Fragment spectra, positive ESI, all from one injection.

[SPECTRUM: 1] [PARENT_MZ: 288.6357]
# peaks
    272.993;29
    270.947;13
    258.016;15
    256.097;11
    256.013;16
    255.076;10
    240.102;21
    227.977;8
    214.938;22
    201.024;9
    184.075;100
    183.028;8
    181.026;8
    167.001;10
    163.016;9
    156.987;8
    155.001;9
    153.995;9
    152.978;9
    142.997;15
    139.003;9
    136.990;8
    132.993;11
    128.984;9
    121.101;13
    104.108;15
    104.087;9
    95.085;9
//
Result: No confident formula. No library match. Eluted at 388 s.

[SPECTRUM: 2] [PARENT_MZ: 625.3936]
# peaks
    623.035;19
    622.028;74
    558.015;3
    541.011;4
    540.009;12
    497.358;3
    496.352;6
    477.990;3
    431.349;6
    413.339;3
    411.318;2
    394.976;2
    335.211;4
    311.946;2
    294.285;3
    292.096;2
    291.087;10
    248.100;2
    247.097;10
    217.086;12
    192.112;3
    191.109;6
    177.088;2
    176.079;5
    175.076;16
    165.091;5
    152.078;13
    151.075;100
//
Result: Likely formula C34H56O10 ([M+H]+, ion C34H57O10+). Likely class: Prenol lipids. Eluted at 389 s.
Annotated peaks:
  151.075 C9H11O2+
  165.091 C10H13O2+
  175.076 C11H11O2+
  217.086 C13H13O3+
  247.097 C14H15O4+
  291.087 C15H15O6+

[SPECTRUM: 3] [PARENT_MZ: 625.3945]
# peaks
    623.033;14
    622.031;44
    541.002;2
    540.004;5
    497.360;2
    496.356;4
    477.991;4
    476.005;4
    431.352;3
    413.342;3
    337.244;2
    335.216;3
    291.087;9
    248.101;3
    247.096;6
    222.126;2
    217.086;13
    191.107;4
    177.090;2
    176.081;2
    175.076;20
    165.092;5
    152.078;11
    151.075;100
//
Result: Likely formula C34H56O10 ([M+H]+, ion C34H57O10+). Likely class: Prenol lipids. Eluted at 390 s.
Annotated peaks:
  151.075 C9H11O2+
  175.076 C11H11O2+
  191.107 C12H15O2+
  217.086 C13H13O3+
  247.096 C14H15O4+
  291.087 C15H15O6+

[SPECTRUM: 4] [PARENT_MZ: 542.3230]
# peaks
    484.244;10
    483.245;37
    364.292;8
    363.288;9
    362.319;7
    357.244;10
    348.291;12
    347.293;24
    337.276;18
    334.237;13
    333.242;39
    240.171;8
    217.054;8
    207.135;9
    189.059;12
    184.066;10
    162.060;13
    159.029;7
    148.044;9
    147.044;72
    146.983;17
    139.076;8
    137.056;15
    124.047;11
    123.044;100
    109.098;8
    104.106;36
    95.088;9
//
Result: Tentatively the lipid LPC 20:5 (C28H48NO7P, [M+H]+). A better scan would help confirm this. Eluted at 393 s.
Annotated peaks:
  104.106 C5H14NO+
  123.044 C7H7O2+
  147.044 C9H7O2+
  333.242 C21H33O3+
  334.237 C20H32NO3+
  347.293 C23H39O2+
  348.291 C22H38NO2+
  357.244 C23H33O3+
  363.288 C23H39O3+
  484.244 C24H39NO7P+

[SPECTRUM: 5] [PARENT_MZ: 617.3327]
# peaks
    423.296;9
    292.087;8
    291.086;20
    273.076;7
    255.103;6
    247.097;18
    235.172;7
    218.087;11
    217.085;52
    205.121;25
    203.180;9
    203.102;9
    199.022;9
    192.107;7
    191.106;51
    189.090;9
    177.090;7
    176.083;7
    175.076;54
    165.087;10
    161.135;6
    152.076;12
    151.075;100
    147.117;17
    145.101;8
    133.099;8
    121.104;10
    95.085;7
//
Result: Ion formula probably C34H49O10+. Eluted at 395 s.
Annotated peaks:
  95.085 C7H11+
  145.101 C11H13+
  147.117 C11H15+
  151.075 C9H11O2+
  175.076 C11H11O2+
  189.090 C12H13O2+
  191.106 C12H15O2+
  203.180 C15H23+
  217.085 C13H13O3+
  247.097 C14H15O4+
  273.076 C15H13O5+
  291.086 C15H15O6+

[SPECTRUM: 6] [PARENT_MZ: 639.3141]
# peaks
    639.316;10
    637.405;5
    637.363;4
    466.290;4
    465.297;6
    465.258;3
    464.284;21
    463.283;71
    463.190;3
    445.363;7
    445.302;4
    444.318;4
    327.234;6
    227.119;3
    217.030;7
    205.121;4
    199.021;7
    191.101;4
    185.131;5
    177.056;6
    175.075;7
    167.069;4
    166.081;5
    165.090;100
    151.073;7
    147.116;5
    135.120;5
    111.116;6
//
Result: Ion formula probably C34H48NaO10+. Eluted at 399 s.
Annotated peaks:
  111.116 C8H15+
  147.116 C11H15+
  151.073 C7H12NaO2+
  165.090 C10H13O2+
  175.075 C11H11O2+
  199.021 C6H8NaO6+
  465.297 C28H42NaO4+
  639.316 C34H48NaO10+ (precursor)

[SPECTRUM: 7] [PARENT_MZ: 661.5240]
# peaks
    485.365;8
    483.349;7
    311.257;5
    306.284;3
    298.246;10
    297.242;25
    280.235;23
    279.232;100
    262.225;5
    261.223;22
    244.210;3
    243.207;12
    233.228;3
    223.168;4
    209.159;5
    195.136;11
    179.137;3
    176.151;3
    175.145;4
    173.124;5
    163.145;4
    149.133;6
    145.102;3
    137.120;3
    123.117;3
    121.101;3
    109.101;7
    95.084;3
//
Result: Small ions: 149.133 C11H17+, 109.101 C8H13+. No confident formula. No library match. Eluted at 407 s.

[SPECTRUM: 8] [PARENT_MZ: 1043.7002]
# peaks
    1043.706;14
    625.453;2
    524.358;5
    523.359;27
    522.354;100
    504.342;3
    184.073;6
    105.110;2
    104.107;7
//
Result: Ion formula C52H105N2O14P2+; adduct and structure open. Some main peaks are unassigned, so the spectrum may be mixed. Eluted at 410 s.

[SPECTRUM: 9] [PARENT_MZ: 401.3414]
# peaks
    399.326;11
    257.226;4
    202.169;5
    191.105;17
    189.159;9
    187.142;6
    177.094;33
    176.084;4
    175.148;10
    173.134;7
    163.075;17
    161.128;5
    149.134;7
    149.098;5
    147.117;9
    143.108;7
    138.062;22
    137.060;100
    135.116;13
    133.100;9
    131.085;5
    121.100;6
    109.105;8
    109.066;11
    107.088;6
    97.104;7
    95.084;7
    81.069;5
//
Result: Likely formula C27H44O2 ([M+H]+, ion C27H45O2+). Likely class: Prenol lipids. Eluted at 426 s.
Ranked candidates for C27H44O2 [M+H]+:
  2,8-dimethyl-2-(4,8,12-trimethyltridecyl)chromen-6-ol, Cc1cc(O)cc2c1OC(C)(CCCC(C)CCCC(C)CCCC(C)C)C=C2 22%
  CC(=CCCC(C)CCCC1(C)CCc2cc(O)cc(C)c2O1)CCCC(C)C 14%
  CC(C)=CCCC(C)CCCC(C)CCCC1(C)CCc2cc(O)cc(C)c2O1 12%
  CC(=CCCC1(C)CCc2cc(O)cc(C)c2O1)CCCC(C)CCCC(C)C 8%
  Cc1cc(O)cc2c1OC(C)(C=CCC(C)CCCC(C)CCCC(C)C)CC2 4%
  other 40%
Annotated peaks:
  81.069 C6H9+
  131.085 C10H11+
  133.100 C10H13+
  135.116 C10H15+
  137.060 C8H9O2+
  147.117 C11H15+
  163.075 C10H11O2+
  175.148 C13H19+
  257.226 C19H29+

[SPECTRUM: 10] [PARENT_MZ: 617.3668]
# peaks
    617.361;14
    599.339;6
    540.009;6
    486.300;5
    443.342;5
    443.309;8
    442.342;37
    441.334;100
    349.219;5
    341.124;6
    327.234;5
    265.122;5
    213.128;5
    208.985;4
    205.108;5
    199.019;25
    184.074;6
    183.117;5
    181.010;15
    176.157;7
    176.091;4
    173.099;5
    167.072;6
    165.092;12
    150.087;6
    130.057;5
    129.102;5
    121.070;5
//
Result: Ion formula probably C33H54NaO9+. Eluted at 426 s.
Annotated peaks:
  181.010 C6H6NaO5+
  183.117 C14H15+
  205.108 C9H17O5+
  213.128 C15H17O+
  265.122 C18H17O2+
  341.124 C16H21O8+
  441.334 C27H46NaO3+
  617.361 C33H54NaO9+ (precursor)

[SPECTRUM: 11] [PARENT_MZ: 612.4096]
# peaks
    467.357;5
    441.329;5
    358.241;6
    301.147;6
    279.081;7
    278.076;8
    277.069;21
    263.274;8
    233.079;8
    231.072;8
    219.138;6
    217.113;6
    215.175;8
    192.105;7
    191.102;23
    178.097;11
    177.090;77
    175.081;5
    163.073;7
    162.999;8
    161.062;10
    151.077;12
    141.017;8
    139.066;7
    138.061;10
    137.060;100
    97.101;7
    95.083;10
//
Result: Ion formula C33H58NO9+; adduct and structure open. A better scan would help confirm this. Eluted at 429 s.

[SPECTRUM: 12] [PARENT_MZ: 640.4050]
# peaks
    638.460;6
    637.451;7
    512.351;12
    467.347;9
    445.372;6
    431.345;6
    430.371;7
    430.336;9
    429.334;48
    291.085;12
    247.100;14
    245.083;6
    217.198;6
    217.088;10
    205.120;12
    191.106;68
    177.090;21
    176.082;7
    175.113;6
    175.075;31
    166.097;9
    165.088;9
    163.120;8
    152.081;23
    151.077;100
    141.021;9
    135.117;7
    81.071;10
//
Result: Ion formula probably C34H58NO10+. Eluted at 432 s.
Ranked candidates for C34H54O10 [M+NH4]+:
  Cc1c(OC2OC(C(=O)O)C(O)C(O)C2O)cc2c(c1C)OC(C)(CCCC(C)CCCC(C)CCCC(C)C(=O)O)CC2 (in silico) 7%
  Cc1c(O)cc2c(c1C)OC(C)(CCCC(C)CCCC(C)CCCC(C)C(=O)OC1OC(C(=O)O)C(O)C(O)C1O)CC2 (in silico) 3%
  other 90%
Annotated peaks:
  135.117 C10H15+
  175.075 C11H11O2+
  177.090 C11H13O2+
  191.106 C12H15O2+
  217.088 C16H11N+•
  247.100 C17H13NO+•
  291.085 C15H15O6+
  429.334 C28H45O3+
  512.351 C32H48O5+•

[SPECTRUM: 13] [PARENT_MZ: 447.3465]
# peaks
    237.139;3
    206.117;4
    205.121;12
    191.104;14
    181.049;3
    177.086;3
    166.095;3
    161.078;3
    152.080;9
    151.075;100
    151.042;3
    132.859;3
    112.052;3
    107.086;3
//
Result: Ion formula C28H47O4+; adduct and structure open. A better scan would help confirm this. Eluted at 432 s.
Ranked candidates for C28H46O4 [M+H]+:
  13'-Carboxy-gamma-tocopherol, Cc1c(O)cc2c(c1C)OC(C)(CCCC(C)CCCC(C)CCCC(C)C(=O)O)CC2 11%
  other 89%
Annotated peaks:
  151.075 C9H11O2+

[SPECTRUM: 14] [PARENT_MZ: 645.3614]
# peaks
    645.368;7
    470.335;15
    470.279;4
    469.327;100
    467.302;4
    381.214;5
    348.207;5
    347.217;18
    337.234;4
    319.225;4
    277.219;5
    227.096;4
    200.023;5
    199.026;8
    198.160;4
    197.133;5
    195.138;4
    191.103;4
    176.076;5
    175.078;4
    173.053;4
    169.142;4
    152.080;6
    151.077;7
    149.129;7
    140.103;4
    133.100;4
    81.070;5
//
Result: Likely formula C34H54O10 ([M+Na]+, ion C34H54NaO10+). A better scan would help confirm this. Eluted at 433 s.
Annotated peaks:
  81.070 C6H9+
  133.100 C10H13+
  197.133 C15H17+
  467.302 C26H43O7+
  469.327 C28H46NaO4+
  470.335 C28H47NaO4+•
  645.368 C34H54NaO10+ (precursor)

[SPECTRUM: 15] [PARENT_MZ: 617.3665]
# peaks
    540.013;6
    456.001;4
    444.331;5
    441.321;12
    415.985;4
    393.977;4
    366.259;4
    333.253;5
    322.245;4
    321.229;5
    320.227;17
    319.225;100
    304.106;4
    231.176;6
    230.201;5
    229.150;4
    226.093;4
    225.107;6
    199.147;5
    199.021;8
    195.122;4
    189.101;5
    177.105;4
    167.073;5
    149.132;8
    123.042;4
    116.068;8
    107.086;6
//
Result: Ion formula probably C33H54NaO9+. A better scan would help confirm this. Eluted at 436 s.
Annotated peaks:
  107.086 C8H11+
  123.042 C5H8NaO2+
  149.132 C11H17+
  195.122 C8H19O5+
  199.021 C6H8NaO6+
  199.147 C15H19+
  441.321 C25H45O6+

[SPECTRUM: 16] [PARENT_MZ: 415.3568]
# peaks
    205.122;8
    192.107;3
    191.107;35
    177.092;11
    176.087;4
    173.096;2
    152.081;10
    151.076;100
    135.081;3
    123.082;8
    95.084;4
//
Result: Tentative formulas, best first: C28H47O2+ (score 0.85, explains 49%). If C28H47O2+: peaks explained: 205.122 C13H17O2+, 191.107 C12H15O2+, 151.076 C9H11O2+. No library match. Eluted at 440 s.

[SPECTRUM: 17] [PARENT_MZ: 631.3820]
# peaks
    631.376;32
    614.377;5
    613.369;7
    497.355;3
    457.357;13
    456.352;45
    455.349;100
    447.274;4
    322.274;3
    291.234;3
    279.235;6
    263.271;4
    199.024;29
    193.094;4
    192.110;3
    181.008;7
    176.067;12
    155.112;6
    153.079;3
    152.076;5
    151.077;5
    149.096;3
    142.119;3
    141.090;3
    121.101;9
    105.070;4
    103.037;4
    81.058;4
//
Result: Likely formula C34H56O9 ([M+Na]+, ion C34H56NaO9+). Eluted at 441 s.
Annotated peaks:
  121.101 C9H13+
  199.024 C8H7O6+
  455.349 C28H48NaO3+
  613.369 C34H54NaO8+
  631.376 C34H56NaO9+ (precursor)

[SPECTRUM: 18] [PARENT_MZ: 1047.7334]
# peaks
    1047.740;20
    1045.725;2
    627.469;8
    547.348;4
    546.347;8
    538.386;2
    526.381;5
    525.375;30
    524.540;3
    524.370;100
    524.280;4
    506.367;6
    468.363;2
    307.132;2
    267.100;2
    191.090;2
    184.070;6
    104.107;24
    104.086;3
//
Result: Ion formula C52H109N2O14P2+; adduct and structure open. Some main peaks are unassigned, so the spectrum may be mixed. Eluted at 442 s.

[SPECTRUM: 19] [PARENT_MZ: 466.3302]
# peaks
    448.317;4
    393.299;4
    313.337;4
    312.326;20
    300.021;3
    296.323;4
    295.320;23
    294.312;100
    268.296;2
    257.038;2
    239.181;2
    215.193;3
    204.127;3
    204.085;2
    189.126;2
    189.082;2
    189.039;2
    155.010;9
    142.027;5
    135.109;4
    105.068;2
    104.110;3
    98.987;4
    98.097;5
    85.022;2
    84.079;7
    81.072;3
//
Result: Ion formula C23H49NO6P+; adduct and structure open. A better scan would help confirm this. Eluted at 444 s.

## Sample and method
Species: Mus musculus
MS platform: maXis
Preparation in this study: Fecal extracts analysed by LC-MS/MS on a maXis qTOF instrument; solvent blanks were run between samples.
Method: maXis qTOF, LC-MS/MS
Treatment: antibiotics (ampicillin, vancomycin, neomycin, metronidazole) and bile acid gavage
Material: feces
Time: 48 hours
Dataset: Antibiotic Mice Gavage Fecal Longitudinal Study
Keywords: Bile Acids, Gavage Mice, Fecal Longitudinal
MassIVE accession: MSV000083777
